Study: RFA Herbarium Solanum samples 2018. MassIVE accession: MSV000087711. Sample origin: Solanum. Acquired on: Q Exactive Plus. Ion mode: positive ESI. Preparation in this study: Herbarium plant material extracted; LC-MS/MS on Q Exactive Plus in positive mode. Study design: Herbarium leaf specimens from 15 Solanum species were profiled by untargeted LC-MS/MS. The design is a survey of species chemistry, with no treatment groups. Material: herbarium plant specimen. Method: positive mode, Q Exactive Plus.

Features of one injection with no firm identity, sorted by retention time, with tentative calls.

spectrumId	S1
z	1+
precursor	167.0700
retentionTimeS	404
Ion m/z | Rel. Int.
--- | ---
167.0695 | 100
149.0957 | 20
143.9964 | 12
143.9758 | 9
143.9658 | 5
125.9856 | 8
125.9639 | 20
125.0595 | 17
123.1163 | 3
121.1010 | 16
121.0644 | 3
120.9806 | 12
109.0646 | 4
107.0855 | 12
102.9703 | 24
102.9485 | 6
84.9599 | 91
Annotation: Ion C9H11O3+, likely [M+H]+ of C9H10O3; structure open. Much of the strong signal is not assigned to this ion.

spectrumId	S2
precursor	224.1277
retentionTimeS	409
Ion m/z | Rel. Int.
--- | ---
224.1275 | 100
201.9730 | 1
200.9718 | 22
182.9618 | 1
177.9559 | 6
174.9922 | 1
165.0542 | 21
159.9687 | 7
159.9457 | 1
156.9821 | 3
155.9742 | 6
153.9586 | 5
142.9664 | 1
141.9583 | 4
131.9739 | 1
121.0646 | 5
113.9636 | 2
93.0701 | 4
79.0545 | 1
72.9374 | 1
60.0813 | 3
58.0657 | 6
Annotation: Best ion formula, uncertain: C12H18NO3+.

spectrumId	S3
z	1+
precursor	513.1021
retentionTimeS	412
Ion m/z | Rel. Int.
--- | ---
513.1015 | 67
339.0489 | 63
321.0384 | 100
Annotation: Best ion formula, uncertain: C25H21O12+.
Peak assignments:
- 513.1015: C25H21O12+ (precursor)
- 339.0489: C18H11O7+

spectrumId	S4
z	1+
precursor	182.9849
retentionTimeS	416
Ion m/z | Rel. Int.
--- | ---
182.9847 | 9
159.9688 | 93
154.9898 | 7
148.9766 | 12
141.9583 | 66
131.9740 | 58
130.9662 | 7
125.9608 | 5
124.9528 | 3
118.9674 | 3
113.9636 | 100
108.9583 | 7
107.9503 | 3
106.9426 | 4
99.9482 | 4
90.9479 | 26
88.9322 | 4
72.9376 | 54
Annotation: Reads as inorganic or metal-containing ion.

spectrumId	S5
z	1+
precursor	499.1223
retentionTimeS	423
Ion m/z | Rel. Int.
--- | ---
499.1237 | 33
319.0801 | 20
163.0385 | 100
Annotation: [M+H-H2O]+ of C25H24O12; best candidate, uncertain: Isochlorogenic acid A, O=C(C=Cc1ccc(O)c(O)c1)OC1CC(O)(C(=O)O)CC(OC(=O)C=Cc2ccc(O)c(O)c2)C1O. Likely class: Organooxygen compounds.
Peak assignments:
- 499.1237: C25H23O11+ (precursor)
- 319.0801: C16H15O7+
- 163.0385: C9H7O3+
Candidates, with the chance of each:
- Isochlorogenic acid A, O=C(C=Cc1ccc(O)c(O)c1)OC1CC(O)(C(=O)O)CC(OC(=O)C=Cc2ccc(O)c(O)c2)C1O as [M+H-H2O]+: 64%
- 3,4-di-O-caffeoylquinic acid, O=C(C=Cc1ccc(O)c(O)c1)OC1CC(O)(C(=O)O)CC(O)C1OC(=O)C=Cc1ccc(O)c(O)c1 as [M+H-H2O]+: 6%
- Cynarin, O=C(C=Cc1ccc(O)c(O)c1)OC1CC(OC(=O)C=Cc2ccc(O)c(O)c2)(C(=O)O)CC(O)C1O as [M+H-H2O]+: 6%
- 3,4-Dicaffeoyl-1,5-quinolactone, O=C(C=Cc1ccc(O)c(O)c1)OC1CC2(O)CC(OC2=O)C1OC(=O)C=Cc1ccc(O)c(O)c1 as [M+H]+: 5%
- not listed: 19%

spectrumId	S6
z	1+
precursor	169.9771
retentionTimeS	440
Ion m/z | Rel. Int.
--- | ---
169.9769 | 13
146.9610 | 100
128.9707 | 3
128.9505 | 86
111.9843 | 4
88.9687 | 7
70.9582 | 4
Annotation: Reads as inorganic or metal-containing ion.

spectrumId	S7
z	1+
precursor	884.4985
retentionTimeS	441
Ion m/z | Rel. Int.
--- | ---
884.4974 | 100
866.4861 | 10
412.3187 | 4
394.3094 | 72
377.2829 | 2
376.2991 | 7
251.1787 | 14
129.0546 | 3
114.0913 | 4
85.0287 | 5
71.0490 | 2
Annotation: [M+H]+ of C45H73NO16; a weak lead is CC1CCC2(NC1)OC1CC3C4CC=C5CC(OC6OC(CO)C(O)C(O)C6OC6OC(C)C(OC7OC(C)C(O)C(O)C7O)C(O)C6O)CCC5(C)C4CC(O)C3(C)C1C2C or something close to it.
Peak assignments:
- 884.4974: C45H74NO16+ (precursor)
- 866.4861: C45H72NO15+
- 394.3094: C27H40NO+
- 376.2991: C27H38N+
- 251.1787: C19H23+
- 129.0546: C6H9O3+
- 114.0913: C6H12NO+
- 85.0287: C4H5O2+
Candidates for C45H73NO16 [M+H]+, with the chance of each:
- CC1CCC2(NC1)OC1CC3C4CC=C5CC(OC6OC(CO)C(OC7OC(C)C(O)C(O)C7O)C(O)C6OC6OC(C)C(O)C(O)C6O)CCC5(C)C4CC(O)C3(C)C1C2C: 15%
- CC1CCC2(NC1)OC1CC3C4CC=C5CC(OC6OC(CO)C(O)C(O)C6OC6OC(C)C(OC7OC(C)C(O)C(O)C7O)C(O)C6O)CCC5(C)C4CC(O)C3(C)C1C2C: 4%
- CC1CCC2(NC1)OC1CC3(O)C4CC=C5CC(OC6OC(CO)C(OC7OC(C)C(O)C(O)C7O)C(O)C6OC6OC(C)C(O)C(O)C6O)CCC5(C)C4CCC3(C)C1C2C (in silico): 4%
- not listed: 77%

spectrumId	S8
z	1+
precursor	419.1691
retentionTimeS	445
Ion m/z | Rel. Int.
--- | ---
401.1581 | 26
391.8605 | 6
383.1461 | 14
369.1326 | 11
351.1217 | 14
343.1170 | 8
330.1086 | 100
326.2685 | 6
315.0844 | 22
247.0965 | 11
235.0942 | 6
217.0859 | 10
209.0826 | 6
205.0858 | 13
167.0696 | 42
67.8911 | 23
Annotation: [M+H]+ of C22H26O8; a weak lead is syringaresinol, COc1cc(C2OCC3C(c4cc(OC)c(O)c(OC)c4)OCC23)cc(OC)c1O or something close to it.
Peak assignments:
- 401.1581: C22H25O7+
- 369.1326: C21H21O6+
- 351.1217: C21H19O5+
- 343.1170: C19H19O6+
- 330.1086: C18H18O6+•
- 247.0965: C14H15O4+
- 217.0859: C13H13O3+
- 205.0858: C12H13O3+
- 167.0696: C9H11O3+
Candidates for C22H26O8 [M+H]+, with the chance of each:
- syringaresinol, COc1cc(C2OCC3C(c4cc(OC)c(O)c(OC)c4)OCC23)cc(OC)c1O: 29%
- not listed: 71%

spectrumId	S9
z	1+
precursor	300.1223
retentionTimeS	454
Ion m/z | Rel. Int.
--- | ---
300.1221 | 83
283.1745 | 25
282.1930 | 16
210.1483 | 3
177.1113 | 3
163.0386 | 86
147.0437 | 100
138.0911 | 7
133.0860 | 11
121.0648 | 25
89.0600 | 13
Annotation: The ion is C17H18NO4+. Likely class: Cinnamic acids and derivatives. A better scan would help confirm this.
Peak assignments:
- 300.1221: C17H18NO4+ (precursor)
- 163.0386: C9H7O3+
- 147.0437: C9H7O2+
- 138.0911: C8H12NO+
- 121.0648: C8H9O+

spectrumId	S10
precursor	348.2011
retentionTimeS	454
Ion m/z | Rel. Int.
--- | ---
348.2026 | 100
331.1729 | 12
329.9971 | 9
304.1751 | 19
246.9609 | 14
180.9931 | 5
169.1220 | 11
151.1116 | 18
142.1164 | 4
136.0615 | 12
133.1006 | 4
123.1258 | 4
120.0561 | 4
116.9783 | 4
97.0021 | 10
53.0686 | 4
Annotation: Best ion formula, uncertain: C16H30NO7+.

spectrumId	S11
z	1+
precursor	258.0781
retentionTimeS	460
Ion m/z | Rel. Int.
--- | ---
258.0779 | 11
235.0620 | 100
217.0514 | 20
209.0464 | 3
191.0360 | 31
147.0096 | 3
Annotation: Reads as iron adduct ion (FeC10H20NO3+).

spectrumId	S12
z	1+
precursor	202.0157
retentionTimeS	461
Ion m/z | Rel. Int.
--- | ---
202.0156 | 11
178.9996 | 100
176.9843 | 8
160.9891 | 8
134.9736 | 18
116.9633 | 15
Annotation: Reads as inorganic or metal-containing ion.

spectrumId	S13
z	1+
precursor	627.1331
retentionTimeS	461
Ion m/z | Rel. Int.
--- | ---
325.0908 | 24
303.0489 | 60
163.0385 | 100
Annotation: [M+H]+ of C30H26O15; a weak lead is O=C(C=Cc1ccc(O)c(O)c1)OCC1OC(Oc2ccc(-c3oc4cc(O)cc(O)c4c(=O)c3O)cc2O)C(O)C(O)C1O or something close to it.
Peak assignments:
- 325.0908: C15H17O8+
- 303.0489: C15H11O7+
- 163.0385: C9H7O3+

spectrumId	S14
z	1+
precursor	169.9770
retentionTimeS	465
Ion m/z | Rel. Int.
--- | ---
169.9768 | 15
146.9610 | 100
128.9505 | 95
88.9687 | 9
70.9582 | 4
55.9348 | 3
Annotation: Reads as inorganic or metal-containing ion.

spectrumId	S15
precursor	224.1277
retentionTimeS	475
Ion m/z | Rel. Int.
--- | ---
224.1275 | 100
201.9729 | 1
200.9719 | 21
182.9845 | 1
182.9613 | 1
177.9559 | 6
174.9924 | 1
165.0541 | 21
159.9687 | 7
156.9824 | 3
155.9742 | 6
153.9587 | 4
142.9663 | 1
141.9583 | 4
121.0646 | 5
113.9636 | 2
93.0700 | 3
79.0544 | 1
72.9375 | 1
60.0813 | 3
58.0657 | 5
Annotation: Best ion formula, uncertain: C12H18NO3+.
